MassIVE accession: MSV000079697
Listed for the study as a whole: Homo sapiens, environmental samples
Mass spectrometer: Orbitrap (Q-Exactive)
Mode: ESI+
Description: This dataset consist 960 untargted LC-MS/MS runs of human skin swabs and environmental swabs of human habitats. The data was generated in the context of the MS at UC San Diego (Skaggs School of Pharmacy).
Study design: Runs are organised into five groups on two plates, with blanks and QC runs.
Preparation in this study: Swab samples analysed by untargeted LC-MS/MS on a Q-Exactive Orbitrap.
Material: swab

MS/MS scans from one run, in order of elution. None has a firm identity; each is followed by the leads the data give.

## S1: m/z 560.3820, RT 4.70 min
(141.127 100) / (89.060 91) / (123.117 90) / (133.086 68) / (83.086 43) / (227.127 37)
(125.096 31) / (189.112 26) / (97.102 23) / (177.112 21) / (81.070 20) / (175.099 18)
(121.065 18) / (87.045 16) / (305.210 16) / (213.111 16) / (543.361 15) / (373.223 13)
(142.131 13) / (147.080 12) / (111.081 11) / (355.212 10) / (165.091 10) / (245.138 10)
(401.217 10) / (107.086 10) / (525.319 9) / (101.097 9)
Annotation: Small ions: 125.096 C8H13O+, 123.117 C9H15+, 121.065 C8H9O+, 111.081 C7H11O+, 107.086 C8H11+, 101.097 C6H13O+, 97.102 C7H13+, 89.060 C4H9O2+, 87.045 C4H7O2+, 83.086 C6H11+, 81.070 C6H9+. Commonly read as 89.060 (polyethylene glycol unit), though other structures fit.

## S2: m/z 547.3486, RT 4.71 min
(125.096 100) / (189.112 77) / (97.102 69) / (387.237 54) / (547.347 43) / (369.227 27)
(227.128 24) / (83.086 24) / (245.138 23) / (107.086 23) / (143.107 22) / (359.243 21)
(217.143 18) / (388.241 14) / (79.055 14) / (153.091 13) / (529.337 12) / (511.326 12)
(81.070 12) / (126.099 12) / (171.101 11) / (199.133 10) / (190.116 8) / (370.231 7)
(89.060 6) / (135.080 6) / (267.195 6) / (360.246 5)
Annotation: C28H51O10+; most likely C28H50O10 as [M+H]+. No structure assigned. Confidence 0.85.
Peaks: m/z 79.055 C6H7+ | m/z 81.070 C6H9+ | m/z 83.086 C6H11+ | m/z 89.060 C4H9O2+ | m/z 97.102 C7H13+ | m/z 107.086 C8H11+ | m/z 125.096 C8H13O+ | m/z 135.080 C9H11O+ | m/z 143.107 C8H15O2+ | m/z 153.091 C9H13O2+ | m/z 171.101 C9H15O3+ | m/z 189.112 C9H17O4+ | m/z 199.133 C11H19O3+ | m/z 217.143 C11H21O4+ | m/z 227.128 C12H19O4+ | m/z 245.138 C12H21O5+ | m/z 267.195 C16H27O3+ | m/z 359.243 C19H35O6+ | m/z 369.227 C20H33O6+ | m/z 387.237 C20H35O7+ | m/z 511.326 C28H47O8+ (2 H2O lost) | m/z 529.337 C28H49O9+ (H2O lost) | m/z 547.347 C28H51O10+ (precursor)

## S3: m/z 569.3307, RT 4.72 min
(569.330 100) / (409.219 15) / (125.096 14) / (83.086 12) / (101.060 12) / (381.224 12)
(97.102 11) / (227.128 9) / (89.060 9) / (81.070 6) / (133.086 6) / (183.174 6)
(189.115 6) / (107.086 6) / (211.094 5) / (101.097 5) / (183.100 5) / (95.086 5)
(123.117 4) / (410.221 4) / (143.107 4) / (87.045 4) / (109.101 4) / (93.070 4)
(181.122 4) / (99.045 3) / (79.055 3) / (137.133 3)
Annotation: Ion formula probably C28H50NaO10+.
Peaks: m/z 79.055 C6H7+ | m/z 81.070 C6H9+ | m/z 83.086 C6H11+ | m/z 87.045 C4H7O2+ | m/z 89.060 C4H9O2+ | m/z 93.070 C7H9+ | m/z 95.086 C7H11+ | m/z 97.102 C7H13+ | m/z 99.045 C5H7O2+ | m/z 101.060 C5H9O2+ | m/z 101.097 C6H13O+ | m/z 107.086 C8H11+ | m/z 109.101 C8H13+ | m/z 123.117 C9H15+ | m/z 125.096 C8H13O+ | m/z 137.133 C10H17+ | m/z 143.107 C8H15O2+ | m/z 181.122 C11H17O2+ | m/z 183.100 C8H16NaO3+ | m/z 183.174 C12H23O+ | m/z 211.094 C9H16NaO4+ | m/z 227.128 C12H19O4+ | m/z 381.224 C19H34NaO6+ | m/z 409.219 C20H34NaO7+ | m/z 569.330 C28H50NaO10+ (precursor)

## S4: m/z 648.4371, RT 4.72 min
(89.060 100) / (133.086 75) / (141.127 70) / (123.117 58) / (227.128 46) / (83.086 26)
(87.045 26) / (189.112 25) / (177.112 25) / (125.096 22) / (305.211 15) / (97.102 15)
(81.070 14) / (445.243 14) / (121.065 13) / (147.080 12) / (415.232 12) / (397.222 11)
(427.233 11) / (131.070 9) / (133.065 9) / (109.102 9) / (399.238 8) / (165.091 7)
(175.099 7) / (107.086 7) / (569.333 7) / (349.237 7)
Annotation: Small ions: 141.127 C9H17O+, 131.070 C6H11O3+, 125.096 C8H13O+, 123.117 C9H15+, 121.065 C8H9O+, 109.102 C8H13+, 107.086 C8H11+, 97.102 C7H13+, 89.060 C4H9O2+, 87.045 C4H7O2+, 83.086 C6H11+, 81.070 C6H9+. Commonly read as 89.060 (polyethylene glycol unit), though other structures fit.

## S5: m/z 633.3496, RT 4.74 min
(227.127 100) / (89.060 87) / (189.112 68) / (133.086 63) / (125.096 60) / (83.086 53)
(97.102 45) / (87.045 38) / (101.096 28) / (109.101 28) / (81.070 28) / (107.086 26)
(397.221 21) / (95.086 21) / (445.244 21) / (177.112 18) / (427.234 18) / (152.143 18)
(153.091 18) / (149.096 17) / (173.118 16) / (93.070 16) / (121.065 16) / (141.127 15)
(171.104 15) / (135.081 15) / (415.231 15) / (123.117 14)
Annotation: Small ions: 173.118 C9H17O3+, 152.143 C10H18N+, 149.096 C10H13O+, 141.127 C9H17O+, 135.081 C9H11O+, 125.096 C8H13O+, 123.117 C9H15+, 121.065 C8H9O+, 109.101 C8H13+, 107.086 C8H11+, 101.096 C6H13O+, 97.102 C7H13+, 95.086 C7H11+, 93.070 C7H9+, 89.060 C4H9O2+, 87.045 C4H7O2+, 83.086 C6H11+, 81.070 C6H9+. Commonly read as 89.060 (polyethylene glycol unit), though other structures fit. Formula candidates: C31H53O13+, score 0.20.

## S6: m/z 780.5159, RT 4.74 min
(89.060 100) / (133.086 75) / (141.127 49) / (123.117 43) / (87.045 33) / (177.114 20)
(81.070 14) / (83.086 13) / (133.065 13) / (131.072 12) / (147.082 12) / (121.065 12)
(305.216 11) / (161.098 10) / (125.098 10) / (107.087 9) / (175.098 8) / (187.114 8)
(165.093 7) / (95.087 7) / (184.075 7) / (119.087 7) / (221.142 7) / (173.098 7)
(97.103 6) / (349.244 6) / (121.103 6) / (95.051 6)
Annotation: Small ions: 141.127 C9H17O+, 123.117 C9H15+, 121.065 C8H9O+, 89.060 C4H9O2+, 87.045 C4H7O2+, 83.086 C6H11+, 81.070 C6H9+. Commonly read as 89.060 (polyethylene glycol unit), though other structures fit.

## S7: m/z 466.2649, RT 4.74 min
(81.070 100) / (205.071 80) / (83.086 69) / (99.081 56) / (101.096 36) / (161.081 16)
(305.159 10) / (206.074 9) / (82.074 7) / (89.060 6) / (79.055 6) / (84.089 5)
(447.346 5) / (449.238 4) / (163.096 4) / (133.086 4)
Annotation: C21H40NO10+; most likely C21H36O10 as [M+NH4]+. No structure assigned. Confidence 0.79.
Peaks: m/z 79.055 C6H7+ | m/z 81.070 C6H9+ | m/z 83.086 C6H11+ | m/z 89.060 C4H9O2+ | m/z 99.081 C6H11O+ | m/z 101.096 C6H13O+ | m/z 161.081 C7H13O4+ | m/z 163.096 C7H15O4+ | m/z 205.071 C8H13O6+ | m/z 305.159 C14H25O7+ | m/z 449.238 C21H37O10+ (NH3 lost)

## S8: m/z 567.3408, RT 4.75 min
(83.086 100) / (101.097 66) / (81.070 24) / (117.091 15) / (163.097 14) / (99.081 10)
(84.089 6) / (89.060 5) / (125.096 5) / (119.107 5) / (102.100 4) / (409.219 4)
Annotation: Small ions: 125.096 C8H13O+, 119.107 C6H15O2+, 117.091 C6H13O2+, 101.097 C6H13O+, 99.081 C6H11O+, 89.060 C4H9O2+, 83.086 C6H11+, 81.070 C6H9+. Formula candidates: C26H52N2O9P+, score 0.34.

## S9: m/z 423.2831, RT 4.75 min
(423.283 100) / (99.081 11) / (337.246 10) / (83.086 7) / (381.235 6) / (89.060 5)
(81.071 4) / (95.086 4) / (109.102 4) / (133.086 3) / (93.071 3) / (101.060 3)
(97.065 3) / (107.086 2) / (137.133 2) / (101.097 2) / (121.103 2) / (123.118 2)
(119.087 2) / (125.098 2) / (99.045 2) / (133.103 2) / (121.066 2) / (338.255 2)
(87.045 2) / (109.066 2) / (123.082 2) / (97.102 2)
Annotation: C21H40N2NaO5+; most likely C21H40N2O5 as [M+Na]+. No structure assigned. Another ion of the same compound would help confirm this. Confidence 0.78.
Peaks: m/z 81.071 C6H9+ | m/z 83.086 C6H11+ | m/z 95.086 C7H11+ | m/z 97.065 C6H9O+ | m/z 99.081 C6H11O+ | m/z 101.060 C5H9O2+ | m/z 101.097 C6H13O+ | m/z 107.086 C8H11+ | m/z 109.102 C8H13+ | m/z 137.133 C10H17+ | m/z 337.246 C17H34N2NaO3+ (C4H6O2 lost) | m/z 381.235 C18H34N2NaO5+ (C3H6 lost) | m/z 423.283 C21H40N2NaO5+ (precursor)

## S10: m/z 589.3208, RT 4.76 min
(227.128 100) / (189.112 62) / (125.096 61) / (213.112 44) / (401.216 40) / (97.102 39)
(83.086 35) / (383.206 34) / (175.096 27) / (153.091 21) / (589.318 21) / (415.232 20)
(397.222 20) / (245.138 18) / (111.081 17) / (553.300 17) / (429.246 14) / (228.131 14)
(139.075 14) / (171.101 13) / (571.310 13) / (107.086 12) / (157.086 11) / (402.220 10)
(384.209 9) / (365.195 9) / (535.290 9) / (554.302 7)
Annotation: Ion formula probably C29H49O12+.
Peaks: m/z 83.086 C6H11+ | m/z 97.102 C7H13+ | m/z 107.086 C8H11+ | m/z 111.081 C7H11O+ | m/z 125.096 C8H13O+ | m/z 139.075 C8H11O2+ | m/z 153.091 C9H13O2+ | m/z 157.086 C8H13O3+ | m/z 171.101 C9H15O3+ | m/z 175.096 C8H15O4+ | m/z 189.112 C9H17O4+ | m/z 213.112 C11H17O4+ | m/z 227.128 C12H19O4+ | m/z 245.138 C12H21O5+ | m/z 365.195 C20H29O6+ | m/z 383.206 C20H31O7+ | m/z 397.222 C21H33O7+ | m/z 401.216 C20H33O8+ | m/z 415.232 C21H35O8+ | m/z 535.290 C29H43O9+ (3 H2O lost) | m/z 553.300 C29H45O10+ (2 H2O lost) | m/z 571.310 C29H47O11+ (H2O lost) | m/z 589.318 C29H49O12+ (precursor)

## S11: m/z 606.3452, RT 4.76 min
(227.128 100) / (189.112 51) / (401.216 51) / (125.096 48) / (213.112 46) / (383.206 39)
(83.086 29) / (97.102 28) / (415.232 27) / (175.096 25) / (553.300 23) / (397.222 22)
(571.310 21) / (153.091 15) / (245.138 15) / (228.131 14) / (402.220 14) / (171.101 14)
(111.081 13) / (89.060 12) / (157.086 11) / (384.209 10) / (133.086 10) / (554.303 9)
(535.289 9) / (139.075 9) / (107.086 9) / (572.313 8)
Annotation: Ion formula probably C29H52NO12+.
Peaks: m/z 83.086 C6H11+ | m/z 89.060 C4H9O2+ | m/z 97.102 C7H13+ | m/z 107.086 C8H11+ | m/z 111.081 C7H11O+ | m/z 125.096 C8H13O+ | m/z 139.075 C8H11O2+ | m/z 153.091 C9H13O2+ | m/z 157.086 C8H13O3+ | m/z 171.101 C9H15O3+ | m/z 175.096 C8H15O4+ | m/z 189.112 C9H17O4+ | m/z 213.112 C11H17O4+ | m/z 227.128 C12H19O4+ | m/z 245.138 C12H21O5+ | m/z 383.206 C20H31O7+ | m/z 397.222 C21H33O7+ | m/z 401.216 C20H33O8+ | m/z 415.232 C21H35O8+ | m/z 535.289 C29H43O9+ (H9NO3 lost) | m/z 553.300 C29H45O10+ (2 H2O + NH3 lost) | m/z 571.310 C29H47O11+ (H2O + NH3 lost)

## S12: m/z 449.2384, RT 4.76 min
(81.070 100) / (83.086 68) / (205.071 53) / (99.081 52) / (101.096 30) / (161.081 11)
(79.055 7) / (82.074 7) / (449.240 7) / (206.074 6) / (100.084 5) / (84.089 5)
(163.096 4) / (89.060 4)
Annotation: Ion formula probably C21H37O10+. Another ion of the same compound would help confirm this. Confidence 0.76.
Peaks: m/z 79.055 C6H7+ | m/z 81.070 C6H9+ | m/z 83.086 C6H11+ | m/z 89.060 C4H9O2+ | m/z 99.081 C6H11O+ | m/z 101.096 C6H13O+ | m/z 161.081 C7H13O4+ | m/z 163.096 C7H15O4+ | m/z 205.071 C8H13O6+ | m/z 449.240 C21H37O10+ (precursor)

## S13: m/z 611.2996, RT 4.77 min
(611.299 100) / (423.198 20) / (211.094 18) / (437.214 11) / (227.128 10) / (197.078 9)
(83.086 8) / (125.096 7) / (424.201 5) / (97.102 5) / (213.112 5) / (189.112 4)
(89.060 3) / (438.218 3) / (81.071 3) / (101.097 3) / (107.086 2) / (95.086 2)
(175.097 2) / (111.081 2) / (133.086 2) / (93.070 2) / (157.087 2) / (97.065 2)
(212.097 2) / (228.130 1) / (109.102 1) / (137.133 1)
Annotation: Small ions: 137.133 C10H17+, 125.096 C8H13O+, 111.081 C7H11O+, 109.102 C8H13+, 107.086 C8H11+, 101.097 C6H13O+, 97.102 C7H13+, 97.065 C6H9O+, 95.086 C7H11+, 93.070 C7H9+, 89.060 C4H9O2+, 83.086 C6H11+, 81.071 C6H9+. Commonly read as 89.060 (polyethylene glycol unit), though other structures fit.

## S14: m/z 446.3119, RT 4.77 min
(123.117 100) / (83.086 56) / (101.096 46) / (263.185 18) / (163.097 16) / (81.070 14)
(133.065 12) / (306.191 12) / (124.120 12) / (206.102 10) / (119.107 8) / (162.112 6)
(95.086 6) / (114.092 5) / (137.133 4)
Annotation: Ion formula probably C23H44NO7+. Another ion of the same compound would help confirm this. Confidence 0.85.
Peaks: m/z 81.070 C6H9+ | m/z 83.086 C6H11+ | m/z 95.086 C7H11+ | m/z 101.096 C6H13O+ | m/z 114.092 C6H12NO+ | m/z 119.107 C6H15O2+ | m/z 123.117 C9H15+ | m/z 133.065 C9H9O+ | m/z 137.133 C10H17+ | m/z 162.112 C7H16NO3+ | m/z 163.097 C7H15O4+ | m/z 206.102 C8H16NO5+ | m/z 263.185 C13H27O5+ | m/z 306.191 C14H28NO6+

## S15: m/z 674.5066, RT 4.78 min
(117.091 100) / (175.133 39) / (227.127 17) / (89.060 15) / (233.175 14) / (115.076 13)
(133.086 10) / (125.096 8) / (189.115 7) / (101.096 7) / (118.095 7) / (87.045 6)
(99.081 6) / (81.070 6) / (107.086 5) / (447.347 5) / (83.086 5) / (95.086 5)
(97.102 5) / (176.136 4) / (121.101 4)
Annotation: [M+NH4]+ of C33H68O12; best candidate, uncertain: PPG (11), CC(O)COC(C)COC(C)COC(C)COC(C)COC(C)COC(C)COC(C)COC(C)COC(C)COC(C)CO. Likely class: Organooxygen compounds. Confidence 0.51.
Peaks: m/z 81.070 C6H9+ | m/z 83.086 C6H11+ | m/z 87.045 C4H7O2+ | m/z 89.060 C4H9O2+ | m/z 95.086 C7H11+ | m/z 97.102 C7H13+ | m/z 99.081 C6H11O+ | m/z 101.096 C6H13O+ | m/z 107.086 C8H11+ | m/z 115.076 C6H11O2+ | m/z 117.091 C6H13O2+ | m/z 121.101 C9H13+ | m/z 125.096 C8H13O+ | m/z 175.133 C9H19O3+ | m/z 227.127 C12H19O4+ | m/z 233.175 C12H25O4+
Possible structures for C33H68O12 [M+NH4]+ (probability): 51% PPG (11), CC(O)COC(C)COC(C)COC(C)COC(C)COC(C)COC(C)COC(C)COC(C)COC(C)COC(C)CO | 49% something else

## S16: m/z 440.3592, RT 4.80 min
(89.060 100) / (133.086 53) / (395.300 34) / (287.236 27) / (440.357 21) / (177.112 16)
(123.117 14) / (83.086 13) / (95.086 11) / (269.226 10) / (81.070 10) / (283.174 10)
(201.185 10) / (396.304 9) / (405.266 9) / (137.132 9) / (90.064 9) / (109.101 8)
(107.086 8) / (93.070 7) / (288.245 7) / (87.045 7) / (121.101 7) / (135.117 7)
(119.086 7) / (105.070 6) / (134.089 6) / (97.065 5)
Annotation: Small ions: 137.132 C10H17+, 135.117 C10H15+, 123.117 C9H15+, 121.101 C9H13+, 119.086 C9H11+, 109.101 C8H13+, 107.086 C8H11+, 105.070 C8H9+, 95.086 C7H11+, 93.070 C7H9+, 89.060 C4H9O2+, 87.045 C4H7O2+, 83.086 C6H11+, 81.070 C6H9+. Commonly read as 89.060 (polyethylene glycol unit), though other structures fit.

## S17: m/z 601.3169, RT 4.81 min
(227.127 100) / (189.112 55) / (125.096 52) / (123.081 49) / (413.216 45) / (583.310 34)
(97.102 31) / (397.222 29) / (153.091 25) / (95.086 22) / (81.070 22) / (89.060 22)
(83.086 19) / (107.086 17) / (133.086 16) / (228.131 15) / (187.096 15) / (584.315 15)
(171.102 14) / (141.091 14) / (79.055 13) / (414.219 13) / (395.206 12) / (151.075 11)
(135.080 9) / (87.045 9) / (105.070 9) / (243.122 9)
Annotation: Small ions: 171.102 C9H15O3+, 135.080 C9H11O+, 125.096 C8H13O+, 123.081 C8H11O+, 107.086 C8H11+, 105.070 C8H9+, 97.102 C7H13+, 95.086 C7H11+, 89.060 C4H9O2+, 87.045 C4H7O2+, 83.086 C6H11+, 81.070 C6H9+, 79.055 C6H7+. Commonly read as 89.060 (polyethylene glycol unit), though other structures fit. Formula candidates: C32H50NaO7S+, score 0.29.

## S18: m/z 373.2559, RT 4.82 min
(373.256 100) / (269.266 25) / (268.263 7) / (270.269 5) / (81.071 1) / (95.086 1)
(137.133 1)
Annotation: Composition C18H38NaO6+; not identified further. Another ion of the same compound would help confirm this.

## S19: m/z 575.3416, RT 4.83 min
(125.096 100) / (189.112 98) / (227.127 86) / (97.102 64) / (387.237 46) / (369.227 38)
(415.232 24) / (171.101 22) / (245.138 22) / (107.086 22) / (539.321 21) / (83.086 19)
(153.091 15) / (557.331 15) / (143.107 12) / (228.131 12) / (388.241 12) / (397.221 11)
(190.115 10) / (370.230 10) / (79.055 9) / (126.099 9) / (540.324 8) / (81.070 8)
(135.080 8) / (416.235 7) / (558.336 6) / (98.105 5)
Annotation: Ion formula probably C29H51O11+.
Peaks: m/z 79.055 C6H7+ | m/z 81.070 C6H9+ | m/z 83.086 C6H11+ | m/z 97.102 C7H13+ | m/z 107.086 C8H11+ | m/z 125.096 C8H13O+ | m/z 135.080 C9H11O+ | m/z 143.107 C8H15O2+ | m/z 153.091 C9H13O2+ | m/z 171.101 C9H15O3+ | m/z 189.112 C9H17O4+ | m/z 227.127 C12H19O4+ | m/z 245.138 C12H21O5+ | m/z 369.227 C20H33O6+ | m/z 387.237 C20H35O7+ | m/z 397.221 C21H33O7+ | m/z 415.232 C21H35O8+ | m/z 539.321 C29H47O9+ (2 H2O lost) | m/z 557.331 C29H49O10+ (H2O lost)
